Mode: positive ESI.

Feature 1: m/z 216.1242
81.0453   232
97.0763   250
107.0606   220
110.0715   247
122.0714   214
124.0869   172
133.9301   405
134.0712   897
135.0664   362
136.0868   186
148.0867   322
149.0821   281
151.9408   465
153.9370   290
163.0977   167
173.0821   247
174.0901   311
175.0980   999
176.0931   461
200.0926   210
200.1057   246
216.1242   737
Best ion formula, uncertain: C11H14N5+. A better scan would help confirm this. It comes off at 7.8 min.
Assigned peaks: 81.0453 C4H5N2+ (loss of C7H9N3); 97.0763 C5H9N2+ (loss of C6H5N3); 107.0606 C6H7N2+ (loss of C5H7N3); 110.0715 C5H8N3+ (loss of C6H6N2); 122.0714 C6H8N3+ (loss of C5H6N2); 124.0869 C6H10N3+ (loss of C5H4N2); 134.0712 C7H8N3+ (loss of C4H6N2); 135.0664 C6H7N4+ (loss of C5H7N); 136.0868 C7H10N3+ (loss of C4H4N2); 148.0867 C8H10N3+ (loss of C3H4N2); 149.0821 C7H9N4+ (loss of C4H5N); 163.0977 C8H11N4+ (loss of C3H3N); 173.0821 C9H9N4+ (loss of C2H5N); 174.0901 C9H10N4+•; 175.0980 C9H11N4+ (loss of C2H3N); 176.0931 C8H10N5+ (loss of C3H4); 200.0926 C10H10N5+ (loss of CH4); 200.1057 C11H12N4+•; 216.1242 C11H14N5+ (precursor)

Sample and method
Organism or sample type: Homo sapiens
Acquired on: Q Exactive
Material: blood plasma
Dataset: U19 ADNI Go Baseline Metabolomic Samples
